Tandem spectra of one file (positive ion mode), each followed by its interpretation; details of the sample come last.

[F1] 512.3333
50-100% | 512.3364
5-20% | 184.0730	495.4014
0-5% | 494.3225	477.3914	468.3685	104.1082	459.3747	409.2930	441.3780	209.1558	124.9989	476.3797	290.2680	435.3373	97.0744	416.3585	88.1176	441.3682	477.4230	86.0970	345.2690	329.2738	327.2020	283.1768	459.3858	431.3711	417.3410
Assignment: C24H51NO8P+; most likely C24H50NO8P as [M+H]+. No structure assigned. Class: Glycerophospholipids. Observed at 72 s.
Peaks: 86.0970 = C5H12N+; 104.1082 = C5H14NO+; 124.9989 = C2H6O4P+; 184.0730 = C5H15NO4P+; 290.2680 = C16H36NO3+; 409.2930 = C24H41O5+; 494.3225 = C24H49NO7P+ (loss of H2O); 512.3364 = C24H51NO8P+ precursor

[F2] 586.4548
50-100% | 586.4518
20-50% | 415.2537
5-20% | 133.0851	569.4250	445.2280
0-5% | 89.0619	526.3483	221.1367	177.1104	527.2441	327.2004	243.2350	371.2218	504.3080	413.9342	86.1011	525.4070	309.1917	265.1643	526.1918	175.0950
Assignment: C29H64NO10+; most likely C29H60O10 as [M+NH4]+. No structure assigned. Class: Organooxygen compounds. A better scan would help confirm this. Observed at 75 s.
Ranked candidates for C29H60O10 [M+NH4]+: CCCCCCCCCCCOCCOCCOCCOCCOCCOCCOCCOCCOCCO: 0.16; CCCCCCCCCC(C)OCCOCCOCCOCCOCCOCCOCCOCCOCCO (in silico): 0.07; something else: 0.77
Peaks: 133.0851 = C6H13O3+; 221.1367 = C10H21O5+; 327.2004 = C14H31O8+; 415.2537 = C18H39O10+; 569.4250 = C29H61O10+ (loss of NH3); 586.4518 = C29H64NO10+ precursor

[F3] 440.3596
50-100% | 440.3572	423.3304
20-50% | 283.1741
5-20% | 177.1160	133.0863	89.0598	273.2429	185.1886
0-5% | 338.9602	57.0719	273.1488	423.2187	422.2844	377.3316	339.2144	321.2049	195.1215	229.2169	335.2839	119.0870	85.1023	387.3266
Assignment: [M+NH4]+ of C22H46O7; a weak lead is CCCCCCCCCCOCCOCCOCCOCCOCCOCCO or something close to it. Class: Organooxygen compounds. Observed at 71 s.
Ranked candidates for C22H46O7 [M+NH4]+: CCCCCCCCCCOCCOCCOCCOCCOCCOCCO: 0.59; CC(C)CCCCCCCOCCOCCOCCOCCOCCOCCO: 0.05; CCCCCC(CCC)COCCOCCOCCOCCOCCOCCO: 0.03; something else: 0.33
Peaks: 89.0598 = C4H9O2+; 133.0863 = C6H13O3+; 185.1886 = C12H25O+; 283.1741 = C12H27O7+; 423.3304 = C22H47O7+ (loss of NH3); 440.3572 = C22H50NO7+ precursor

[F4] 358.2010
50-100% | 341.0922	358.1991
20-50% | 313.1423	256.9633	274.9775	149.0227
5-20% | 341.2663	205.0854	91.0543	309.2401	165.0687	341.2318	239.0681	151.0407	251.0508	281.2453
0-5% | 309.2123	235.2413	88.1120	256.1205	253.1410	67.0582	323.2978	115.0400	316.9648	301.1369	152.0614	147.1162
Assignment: Neutral losses: C2H7N to 313.1423. By mass alone: 91.0543 C7H7+. Formula: undetermined. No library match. Observed at 66 s.

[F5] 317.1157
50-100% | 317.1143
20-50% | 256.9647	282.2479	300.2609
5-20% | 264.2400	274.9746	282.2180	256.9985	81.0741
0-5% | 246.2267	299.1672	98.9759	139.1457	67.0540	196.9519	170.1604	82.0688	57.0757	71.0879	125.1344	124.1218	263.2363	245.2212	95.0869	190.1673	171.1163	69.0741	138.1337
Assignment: Tentative composition C14H22O6P+. Possibly formed in the source. Observed at 69 s.

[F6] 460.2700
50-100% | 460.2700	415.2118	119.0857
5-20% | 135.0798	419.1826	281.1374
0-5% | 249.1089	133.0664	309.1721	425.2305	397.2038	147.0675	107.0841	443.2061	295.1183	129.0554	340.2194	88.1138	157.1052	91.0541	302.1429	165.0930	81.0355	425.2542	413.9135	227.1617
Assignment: Tentative composition C26H38NO6+. Observed at 64 s.
Peaks: 119.0857 = C9H11+; 135.0798 = C9H11O+; 281.1374 = C15H21O5+; 415.2118 = C24H31O6+ (loss of C2H7N); 460.2700 = C26H38NO6+ precursor

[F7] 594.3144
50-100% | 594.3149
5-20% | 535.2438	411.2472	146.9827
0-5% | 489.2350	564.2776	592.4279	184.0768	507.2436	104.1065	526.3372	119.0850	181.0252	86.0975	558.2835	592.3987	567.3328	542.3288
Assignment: Tentative composition C29H50NNaO8P+. Observed at 80 s.
Peaks: 86.0975 = C5H12N+; 104.1065 = C5H14NO+; 119.0850 = C9H11+; 146.9827 = C2H5NaO4P+; 184.0768 = C12H10NO+; 489.2350 = C25H39NaO6P+; 507.2436 = C25H41NaO7P+ (loss of C4H9NO); 535.2438 = C26H41NaO8P+ (loss of C3H9N); 594.3149 = C29H50NNaO8P+ precursor

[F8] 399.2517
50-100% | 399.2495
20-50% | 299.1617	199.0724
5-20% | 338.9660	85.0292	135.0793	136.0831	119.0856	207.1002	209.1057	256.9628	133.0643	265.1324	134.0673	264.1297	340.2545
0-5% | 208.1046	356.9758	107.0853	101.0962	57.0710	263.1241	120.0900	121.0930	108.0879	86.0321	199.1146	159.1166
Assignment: [M+H]+ of C18H39O7P; best candidate, uncertain: Tri(butoxyethyl)phosphate, CCCCOCCOP(=O)(OCCOCCCC)OCCOCCCC. Class: Organic phosphoric acids and derivatives. Observed at 71 s.
Ranked candidates for C18H39O7P [M+H]+: Tri(butoxyethyl)phosphate, CCCCOCCOP(=O)(OCCOCCCC)OCCOCCCC: 0.66; tris[2-(2-methylpropoxy)ethyl] phosphate, CC(C)COCCOP(=O)(OCCOCC(C)C)OCCOCC(C)C: 0.04; something else: 0.30
Peaks: 57.0710 = C4H9+; 85.0292 = C4H5O2+; 101.0962 = C6H13O+; 107.0853 = C8H11+; 119.0856 = C9H11+; 133.0643 = C9H9O+; 135.0793 = C9H11O+; 159.1166 = C12H15+; 199.0724 = C6H16O5P+; 207.1002 = C12H15O3+; 299.1617 = C12H28O6P+; 399.2495 = C18H40O7P+ precursor

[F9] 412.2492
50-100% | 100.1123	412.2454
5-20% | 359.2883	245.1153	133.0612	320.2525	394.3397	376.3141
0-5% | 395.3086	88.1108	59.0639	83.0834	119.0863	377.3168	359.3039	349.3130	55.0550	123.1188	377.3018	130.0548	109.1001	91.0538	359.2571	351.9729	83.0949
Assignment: By mass alone: 100.1123 C6H14N+. Tentative formulas, best first: C25H34NO4+, score 0.15. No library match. Observed at 66 s.

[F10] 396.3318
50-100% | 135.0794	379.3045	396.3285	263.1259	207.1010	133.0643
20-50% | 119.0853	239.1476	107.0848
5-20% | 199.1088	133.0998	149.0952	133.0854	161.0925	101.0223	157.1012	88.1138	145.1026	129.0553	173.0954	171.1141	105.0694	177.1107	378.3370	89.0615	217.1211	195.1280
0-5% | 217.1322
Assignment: C20H46NO6+; most likely C20H42O6 as [M+NH4]+. No structure assigned. Class: Organooxygen compounds. Observed at 71 s.
Ranked candidates for C20H42O6 [M+NH4]+: 2-[2-[2-[2-(2-decoxyethoxy)ethoxy]ethoxy]ethoxy]ethanol, CCCCCCCCCCOCCOCCOCCOCCOCCO: 0.47; something else: 0.53
Peaks: 101.0223 = C4H5O3+; 105.0694 = C8H9+; 107.0848 = C8H11+; 119.0853 = C9H11+; 129.0553 = C6H9O3+; 133.0643 = C9H9O+; 133.0854 = C6H13O3+; 133.0998 = C10H13+; 135.0794 = C9H11O+; 149.0952 = C10H13O+; 157.1012 = C12H13+; 177.1107 = C8H17O4+; 239.1476 = C10H23O6+; 379.3045 = C20H43O6+ (loss of NH3); 396.3285 = C20H46NO6+ precursor

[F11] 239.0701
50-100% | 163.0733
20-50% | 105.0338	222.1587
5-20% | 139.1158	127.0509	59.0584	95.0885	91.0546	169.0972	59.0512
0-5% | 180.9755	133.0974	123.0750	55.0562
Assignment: Ion formula C15H11O3+; adduct and structure open. A better scan would help confirm this. Observed at 66 s.

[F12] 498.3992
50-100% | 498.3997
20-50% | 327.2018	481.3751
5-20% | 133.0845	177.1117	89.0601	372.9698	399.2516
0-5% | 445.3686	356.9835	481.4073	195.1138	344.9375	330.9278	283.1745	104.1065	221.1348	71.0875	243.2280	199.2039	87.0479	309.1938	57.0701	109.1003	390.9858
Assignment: C25H56NO8+; most likely C25H52O8 as [M+NH4]+. No structure assigned. Class: Organooxygen compounds. Observed at 79 s.
Ranked candidates for C25H52O8 [M+NH4]+: CCCCCCCCCCCOCCOCCOCCOCCOCCOCCOCCO: 0.30; CCCCCCCCCC(C)OCCOCCOCCOCCOCCOCCOCCO (in silico): 0.06; something else: 0.64
Peaks: 89.0601 = C4H9O2+; 133.0845 = C6H13O3+; 177.1117 = C8H17O4+; 327.2018 = C14H31O8+; 481.3751 = C25H53O8+ (loss of NH3); 498.3997 = C25H56NO8+ precursor

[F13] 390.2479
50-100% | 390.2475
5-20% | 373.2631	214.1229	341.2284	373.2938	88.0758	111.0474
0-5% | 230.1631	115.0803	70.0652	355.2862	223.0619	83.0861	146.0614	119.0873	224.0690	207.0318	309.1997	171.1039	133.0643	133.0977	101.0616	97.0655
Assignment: By mass alone: 97.0655 C6H9O+, 88.0758 C4H10NO+, 83.0861 C6H11+, 70.0652 C4H8N+. Possible markers: 70.0652 (proline immonium). Formula: undetermined. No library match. Observed at 79 s.

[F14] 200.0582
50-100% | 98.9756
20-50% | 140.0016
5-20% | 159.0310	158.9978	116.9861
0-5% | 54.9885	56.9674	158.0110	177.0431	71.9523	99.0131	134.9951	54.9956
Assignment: Reads as calcium adduct ion (CaC7H14NO3+). Observed at 68 s.

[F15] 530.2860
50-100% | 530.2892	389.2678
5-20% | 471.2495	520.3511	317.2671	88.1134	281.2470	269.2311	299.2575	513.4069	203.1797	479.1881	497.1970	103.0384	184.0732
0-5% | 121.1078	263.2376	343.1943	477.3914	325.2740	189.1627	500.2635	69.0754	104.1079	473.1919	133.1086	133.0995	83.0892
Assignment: Tentative composition C26H45NO8P+. Observed at 81 s.
Peaks: 88.1134 = C5H14N+; 103.0384 = C4H7O3+; 104.1079 = C5H14NO+; 184.0732 = C5H15NO4P+; 189.1627 = C14H21+; 203.1797 = C15H23+; 263.2376 = C18H31O+; 281.2470 = C18H33O2+; 299.2575 = C18H35O3+; 317.2671 = C18H37O4+; 325.2740 = C20H37O3+; 389.2678 = C24H37O4+; 471.2495 = C24H40O7P+ (loss of C2H5NO); 530.2892 = C26H45NO8P+ precursor

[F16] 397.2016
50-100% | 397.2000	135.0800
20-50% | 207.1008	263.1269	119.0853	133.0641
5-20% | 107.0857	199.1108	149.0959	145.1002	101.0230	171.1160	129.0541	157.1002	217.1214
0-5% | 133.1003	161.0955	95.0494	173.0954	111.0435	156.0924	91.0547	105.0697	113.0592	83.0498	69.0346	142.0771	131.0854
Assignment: Tentative composition C24H29O5+. Observed at 71 s.
Ranked candidates for C24H30O6 [M+H-H2O]+: Dimethyldibenzylidene sorbitol, Cc1ccc(C2OC3COC(c4ccc(C)c(C)c4)OC3C(C(O)CO)O2)cc1C: 0.10; Cc1cc(C)cc(C2OC3COC(c4cc(C)cc(C)c4)OC3C(C(O)CO)O2)c1: 0.03; something else: 0.87
Peaks: 95.0494 = C6H7O+; 101.0230 = C4H5O3+; 107.0857 = C8H11+; 111.0435 = C6H7O2+; 119.0853 = C9H11+; 129.0541 = C6H9O3+; 133.0641 = C9H9O+; 133.1003 = C10H13+; 135.0800 = C9H11O+; 145.1002 = C11H13+; 149.0959 = C10H13O+; 157.1002 = C12H13+; 161.0955 = C11H13O+; 171.1160 = C13H15+; 173.0954 = C12H13O+; 199.1108 = C14H15O+; 207.1008 = C12H15O3+; 217.1214 = C14H17O2+; 263.1269 = C15H19O4+; 397.2000 = C24H29O5+ precursor

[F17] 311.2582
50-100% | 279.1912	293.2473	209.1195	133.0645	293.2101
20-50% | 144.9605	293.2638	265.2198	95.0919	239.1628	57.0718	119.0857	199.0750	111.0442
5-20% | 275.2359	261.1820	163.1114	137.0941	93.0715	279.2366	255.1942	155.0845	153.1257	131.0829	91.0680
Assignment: Neutral losses: H2O to 293.2473, 2 H2O to 275.2359. Formula: undetermined. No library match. Observed at 66 s.

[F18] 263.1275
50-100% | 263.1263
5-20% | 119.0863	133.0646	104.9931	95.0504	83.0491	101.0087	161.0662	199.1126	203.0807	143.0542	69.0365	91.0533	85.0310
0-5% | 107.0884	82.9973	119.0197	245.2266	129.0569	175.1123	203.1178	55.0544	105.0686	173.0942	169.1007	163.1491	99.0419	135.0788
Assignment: Tentative composition C15H19O4+. This spectrum alone may not be enough to confirm it. Observed at 68 s.

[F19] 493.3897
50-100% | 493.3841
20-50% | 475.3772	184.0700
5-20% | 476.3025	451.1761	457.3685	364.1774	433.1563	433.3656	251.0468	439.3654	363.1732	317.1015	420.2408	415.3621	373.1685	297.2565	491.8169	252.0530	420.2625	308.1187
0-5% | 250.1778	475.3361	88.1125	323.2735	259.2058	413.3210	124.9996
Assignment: Neutral losses: H2O to 475.3772, 2 H2O to 457.3685, C2H4O2 to 433.3656. By mass alone: 88.1125 C5H14N+. Formula: undetermined. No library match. Observed at 72 s.

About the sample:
Species: Homo sapiens
Preparation in this study: Serum lipid extraction.
Sample: material: serum; method: LC-QTOF positive mode; clinical group: secondary progressive multiple sclerosis
Project: Metabolomics Workbench ST000688 - GNPS - Biomarkers for different types of Multiple Scelerosis (MS) (BMS vs SPMS lipidomics)
Keywords: Metabolomics Workbench, ST000688, MS analysis
